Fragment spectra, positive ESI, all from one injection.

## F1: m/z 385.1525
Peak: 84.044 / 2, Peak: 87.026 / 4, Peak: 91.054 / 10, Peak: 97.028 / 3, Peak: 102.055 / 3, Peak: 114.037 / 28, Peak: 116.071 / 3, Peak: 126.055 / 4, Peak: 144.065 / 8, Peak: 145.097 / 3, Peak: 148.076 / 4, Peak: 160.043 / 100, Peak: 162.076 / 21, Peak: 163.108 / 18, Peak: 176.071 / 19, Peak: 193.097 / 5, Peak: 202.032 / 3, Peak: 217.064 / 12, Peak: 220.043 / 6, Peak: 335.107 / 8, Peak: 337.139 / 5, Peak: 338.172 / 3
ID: By mass alone: 163.108 C6H15N2O3+, 162.076 C6H12NO4+, 144.065 C6H10NO3+, 91.054 C7H7+. Retention 322 s.

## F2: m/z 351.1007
Peak: 70.065 / 4, Peak: 91.055 / 37 C7H7+, Peak: 114.037 / 28 C5H8NS+, Peak: 116.071 / 3, Peak: 128.053 / 85 C6H10NS+, Peak: 136.076 / 10 C8H10NO+, Peak: 146.064 / 5 C6H12NOS+, Peak: 160.043 / 100 C6H10NO2S+ (loss of C10H9NO3), Peak: 174.059 / 66 C7H12NO2S+ (loss of C9H7NO3), Peak: 177.102 / 9 C10H13N2O+ (loss of C6H6O4S), Peak: 217.064 / 14 C8H13N2O3S+ (loss of C8H6O2), Peak: 220.043 / 5 C11H10NO2S+ (loss of C5H9NO3), Peak: 309.127 / 100
ID: The ion is C16H19N2O5S+. Retention 324 s.

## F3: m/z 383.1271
Peak: 70.066 / 3, Peak: 91.054 / 12 C7H7+, Peak: 102.055 / 5 C4H8NO2+, Peak: 114.038 / 35 C5H8NS+, Peak: 120.081 / 4 C8H10N+, Peak: 144.065 / 8 C6H10NO3+, Peak: 160.043 / 100 C6H10NO2S+, Peak: 162.076 / 19 C6H12NO4+, Peak: 176.071 / 20 C10H10NO2+, Peak: 193.097 / 4 C10H13N2O2+ (loss of C7H10O4S), Peak: 217.065 / 13, Peak: 335.107 / 7 C16H19N2O4S+ (loss of CH4O2)
ID: C17H23N2O6S+; most likely C17H22N2O6S as [M+H]+. No structure assigned. Retention 326 s.
Candidates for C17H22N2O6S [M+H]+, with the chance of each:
  0.16 CC1(C)SC(C(NC(=O)Cc2ccccc2)C(=O)OCO)NC1C(=O)O (in silico)
  0.84 not listed

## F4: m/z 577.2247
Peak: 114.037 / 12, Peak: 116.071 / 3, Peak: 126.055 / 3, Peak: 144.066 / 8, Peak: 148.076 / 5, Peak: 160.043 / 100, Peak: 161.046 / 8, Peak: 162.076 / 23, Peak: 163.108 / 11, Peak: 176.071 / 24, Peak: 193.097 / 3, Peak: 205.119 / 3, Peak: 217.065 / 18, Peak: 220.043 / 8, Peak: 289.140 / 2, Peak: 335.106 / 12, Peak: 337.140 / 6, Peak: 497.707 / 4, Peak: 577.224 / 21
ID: By mass alone: 163.108 C6H15N2O3+, 162.076 C6H12NO4+, 144.066 C6H10NO3+. Retention 333 s.

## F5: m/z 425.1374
Peak: 70.065 / 4 C4H8N+, Peak: 91.054 / 14 C7H7+, Peak: 98.060 / 4, Peak: 114.037 / 22 C5H8NS+, Peak: 116.071 / 5 C5H10NO2+, Peak: 143.064 / 2, Peak: 148.060 / 4 C5H10NO4+, Peak: 160.043 / 100 C6H10NO2S+, Peak: 172.043 / 3, Peak: 176.092 / 7 C7H14NO4+, Peak: 189.069 / 3, Peak: 202.032 / 9 C11H8NOS+, Peak: 203.082 / 6 C11H11N2O2+, Peak: 217.064 / 22, Peak: 218.068 / 2, Peak: 220.043 / 14 C11H10NO2S+, Peak: 246.119 / 2, Peak: 266.103 / 9 C13H16NO5+ (loss of C6H9NO2S), Peak: 290.070 / 2, Peak: 335.106 / 19 C16H19N2O4S+ (loss of C3H6O3), Peak: 425.137 / 22 C19H25N2O7S+ precursor
ID: Tentatively Furbucillin, CC(C)CC(OC(=O)c1ccco1)C(=O)NC1C(=O)N2C1SC(C)(C)C2C(=O)O or a related isomer (C19H24N2O7S, [M+H]+). A better scan would help confirm this. Retention 336 s.
Candidates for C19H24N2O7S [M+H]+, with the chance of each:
  0.64 Furbucillin, CC(C)CC(OC(=O)c1ccco1)C(=O)NC1C(=O)N2C1SC(C)(C)C2C(=O)O
  0.36 not listed

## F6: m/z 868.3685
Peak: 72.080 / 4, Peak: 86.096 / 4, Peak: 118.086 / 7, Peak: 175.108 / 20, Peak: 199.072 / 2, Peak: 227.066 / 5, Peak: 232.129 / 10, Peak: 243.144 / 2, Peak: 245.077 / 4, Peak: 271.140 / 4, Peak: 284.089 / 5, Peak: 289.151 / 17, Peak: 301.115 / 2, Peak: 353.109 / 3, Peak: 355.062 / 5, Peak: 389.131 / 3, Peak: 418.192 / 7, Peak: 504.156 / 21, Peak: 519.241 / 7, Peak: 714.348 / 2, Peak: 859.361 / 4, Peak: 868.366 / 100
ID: By mass alone: 118.086 C5H12NO2+, 86.096 C5H12N+. Retention 338 s.

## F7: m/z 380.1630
Peak: 70.065 / 5 C4H8N+, Peak: 91.054 / 20 C7H7+, Peak: 114.037 / 26 C5H8NS+, Peak: 160.043 / 100 C6H10NO2S+, Peak: 176.071 / 37 C10H10NO2+, Peak: 217.065 / 23, Peak: 221.129 / 55 C12H17N2O2+ (loss of C6H9NO2S), Peak: 335.107 / 18 C16H19N2O4S+ (loss of C2H7N), Peak: 380.164 / 12 C18H26N3O4S+ precursor
ID: C18H26N3O4S+; most likely C18H25N3O4S as [M+H]+. No structure assigned. Retention 339 s.
Candidates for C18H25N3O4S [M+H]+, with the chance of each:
  0.13 CCNC(=O)C(NC(=O)Cc1ccccc1)C1NC(C(=O)O)C(C)(C)S1 (in silico)
  0.87 not listed

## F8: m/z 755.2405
Peak: 160.042 / 10 C6H10NO2S+, Peak: 230.079 / 6, Peak: 311.137 / 59, Peak: 355.063 / 13, Peak: 389.114 / 100, Peak: 731.001 / 6
ID: Ion formula probably C34H44N4NaO10S2+. Another ion of the same compound would help confirm this. Retention 345 s.

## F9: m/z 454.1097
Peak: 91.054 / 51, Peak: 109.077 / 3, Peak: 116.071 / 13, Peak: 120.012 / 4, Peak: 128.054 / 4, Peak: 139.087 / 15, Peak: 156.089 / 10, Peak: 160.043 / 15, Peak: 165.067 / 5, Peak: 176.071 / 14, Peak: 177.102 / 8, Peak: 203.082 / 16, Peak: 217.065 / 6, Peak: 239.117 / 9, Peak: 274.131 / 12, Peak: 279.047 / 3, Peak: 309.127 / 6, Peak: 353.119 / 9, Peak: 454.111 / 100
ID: By mass alone: 139.087 C7H11N2O+, 116.071 C5H10NO2+, 109.077 C6H9N2+, 91.054 C7H7+. Retention 346 s.

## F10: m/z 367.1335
Peak: 70.065 / 8 C4H8N+, Peak: 87.027 / 6 C4H7S+, Peak: 90.055 / 12 C3H8NO2+, Peak: 91.054 / 28 C7H7+, Peak: 92.058 / 2, Peak: 98.060 / 4 C5H8NO+, Peak: 114.037 / 34 C5H8NS+, Peak: 115.040 / 2, Peak: 116.071 / 7 C5H10NO2+, Peak: 142.032 / 2, Peak: 143.064 / 5 C6H11N2S+, Peak: 154.033 / 2, Peak: 160.043 / 100 C6H10NO2S+, Peak: 161.046 / 10, Peak: 172.043 / 7 C7H10NO2S+ (loss of C10H13NO3), Peak: 176.071 / 7 C10H10NO2+ (loss of C7H13NO3S), Peak: 185.071 / 7 C11H9N2O+ (loss of C6H14O4S), Peak: 189.070 / 5, Peak: 200.038 / 8 C8H10NO3S+ (loss of C9H13NO2), Peak: 202.033 / 26 C11H8NOS+ (loss of C6H15NO4), Peak: 203.082 / 10 C11H11N2O2+ (loss of C6H12O3S), Peak: 208.097 / 21 C11H14NO3+ (loss of C6H9NO2S), Peak: 209.100 / 2, Peak: 217.064 / 36, Peak: 218.067 / 3, Peak: 220.043 / 22 C11H10NO2S+ (loss of C6H13NO3), Peak: 221.046 / 3, Peak: 232.064 / 8 C9H14NO4S+ (loss of C8H9NO), Peak: 234.058 / 6 C12H12NO2S+ (loss of C5H11NO3), Peak: 317.096 / 3, Peak: 335.106 / 52 C16H19N2O4S+ (loss of CH4O), Peak: 336.109 / 10, Peak: 349.121 / 2, Peak: 367.132 / 64 C17H23N2O5S+ precursor
ID: Ion formula probably C17H23N2O5S+. Retention 350 s.

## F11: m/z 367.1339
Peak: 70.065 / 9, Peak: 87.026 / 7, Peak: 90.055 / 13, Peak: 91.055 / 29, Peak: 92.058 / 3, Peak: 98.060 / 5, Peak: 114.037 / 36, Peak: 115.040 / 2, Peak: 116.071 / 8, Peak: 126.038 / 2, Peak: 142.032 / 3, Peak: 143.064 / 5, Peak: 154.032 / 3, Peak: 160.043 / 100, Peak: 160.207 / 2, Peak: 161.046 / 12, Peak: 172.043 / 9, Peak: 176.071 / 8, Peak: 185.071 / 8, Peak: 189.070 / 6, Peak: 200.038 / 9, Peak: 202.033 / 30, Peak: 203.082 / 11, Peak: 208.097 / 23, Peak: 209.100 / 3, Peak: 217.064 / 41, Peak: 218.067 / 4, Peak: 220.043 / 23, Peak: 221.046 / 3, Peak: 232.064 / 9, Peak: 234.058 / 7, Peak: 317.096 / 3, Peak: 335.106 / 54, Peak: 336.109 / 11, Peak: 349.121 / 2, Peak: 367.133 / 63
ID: By mass alone: 116.071 C5H10NO2+, 91.055 C7H7+, 90.055 C3H8NO2+, 70.065 C4H8N+. Retention 381 s.

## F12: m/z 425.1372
Peak: 70.065 / 4, Peak: 87.026 / 3, Peak: 91.054 / 12 C7H7+, Peak: 98.060 / 2, Peak: 114.037 / 20 C5H8NS+, Peak: 116.070 / 4, Peak: 143.063 / 2, Peak: 148.060 / 5 C5H10NO4+, Peak: 160.042 / 100 C6H10NO2S+, Peak: 172.042 / 3, Peak: 176.070 / 6 C10H10NO2+, Peak: 189.069 / 3, Peak: 200.037 / 3, Peak: 202.032 / 9 C11H8NOS+, Peak: 203.081 / 5 C11H11N2O2+, Peak: 217.063 / 20 C8H13N2O3S+, Peak: 220.042 / 14 C11H10NO2S+, Peak: 266.101 / 10, Peak: 290.068 / 2, Peak: 335.105 / 18 C13H21NO7S+•, Peak: 425.136 / 24 C19H25N2O7S+ precursor
ID: Tentatively Furbucillin, CC(C)CC(OC(=O)c1ccco1)C(=O)NC1C(=O)N2C1SC(C)(C)C2C(=O)O or a related isomer (C19H24N2O7S, [M+H]+). A better scan would help confirm this. Retention 396 s.
Candidates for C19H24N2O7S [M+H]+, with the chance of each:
  0.64 Furbucillin, CC(C)CC(OC(=O)c1ccco1)C(=O)NC1C(=O)N2C1SC(C)(C)C2C(=O)O
  0.36 not listed

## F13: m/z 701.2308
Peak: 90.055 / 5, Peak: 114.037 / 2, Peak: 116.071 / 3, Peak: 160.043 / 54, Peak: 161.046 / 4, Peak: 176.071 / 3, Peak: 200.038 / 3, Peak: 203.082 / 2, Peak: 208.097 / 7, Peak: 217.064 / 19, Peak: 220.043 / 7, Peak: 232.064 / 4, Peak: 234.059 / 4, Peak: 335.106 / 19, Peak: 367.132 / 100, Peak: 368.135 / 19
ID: By mass alone: 90.055 C3H8NO2+. Ranked ion formulas (unconfirmed): C33H41N4O9S2+ (score 0.11, explains 100%). Retention 406 s.

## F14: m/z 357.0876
Peak: 141.070 / 5, Peak: 182.025 / 55, Peak: 198.053 / 100 C10H9NNaO2+ (loss of C6H9NO2S), Peak: 261.021 / 8 C13H9O4S+ (loss of C3H9N2Na), Peak: 273.093 / 6 C14H18NaO2S+ (loss of C2N2O2), Peak: 355.063 / 17, Peak: 357.087 / 67 C16H18N2NaO4S+ precursor
ID: Likely Penicillin G, CC1(C)SC2C(NC(=O)Cc3ccccc3)C(=O)N2C1C(=O)O or a close isomer (C16H18N2O4S, [M+Na]+). Class: Peptidomimetics. Retention 410 s.
Candidates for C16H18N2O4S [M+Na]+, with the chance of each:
  0.86 Penicillin G, CC1(C)SC2C(NC(=O)Cc3ccccc3)C(=O)N2C1C(=O)O
  0.04 COC1(N=Cc2ccccc2)C(=O)N2C(C(=O)O)C(C)(C)SC21
  0.10 not listed

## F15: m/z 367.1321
Peak: 70.065 / 7 C4H8N+, Peak: 87.027 / 5 C4H7S+, Peak: 91.054 / 25 C7H7+ benzyl/tropylium, Peak: 98.060 / 3, Peak: 114.037 / 27 C5H8NS+, Peak: 116.071 / 5 C5H10NO2+, Peak: 143.064 / 3, Peak: 160.043 / 100 C6H10NO2S+, Peak: 161.046 / 7, Peak: 172.043 / 6 C7H10NO2S+ (loss of C10H13NO3), Peak: 176.071 / 5 C10H10NO2+ (loss of C7H13NO3S), Peak: 185.071 / 5 C11H9N2O+ (loss of C6H14O4S), Peak: 189.070 / 4, Peak: 200.038 / 5 C8H10NO3S+ (loss of C9H13NO2), Peak: 202.033 / 18 C11H8NOS+ (loss of C6H15NO4), Peak: 203.082 / 8 C11H11N2O2+ (loss of C6H12O3S), Peak: 208.097 / 13 C11H14NO3+ (loss of C6H9NO2S), Peak: 217.065 / 26, Peak: 218.068 / 3, Peak: 220.043 / 18 C11H10NO2S+ (loss of C6H13NO3), Peak: 232.064 / 6 C9H14NO4S+ (loss of C8H9NO), Peak: 234.059 / 4 C12H12NO2S+ (loss of C5H11NO3), Peak: 335.106 / 33 C16H19N2O4S+ (loss of CH4O), Peak: 336.109 / 6, Peak: 367.132 / 45 C17H23N2O5S+ precursor
ID: Likely COC(=O)C(NC(=O)Cc1ccccc1)C1NC(C(=O)O)C(C)(C)S1 (C17H22N2O5S, [M+H]+). Class: Carboxylic acids and derivatives. Retention 414 s.
Candidates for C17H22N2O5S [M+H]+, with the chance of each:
  0.70 COC(=O)C(NC(=O)Cc1ccccc1)C1NC(C(=O)O)C(C)(C)S1
  0.30 not listed

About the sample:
Source: Mus musculus
Mass spectrometer: impact II
Preparation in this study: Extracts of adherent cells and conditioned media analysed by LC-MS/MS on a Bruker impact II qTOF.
This injection: material: conditioned medium; time: 3 h post exposure; strain: LA-4; treatment: unexposed control
Title: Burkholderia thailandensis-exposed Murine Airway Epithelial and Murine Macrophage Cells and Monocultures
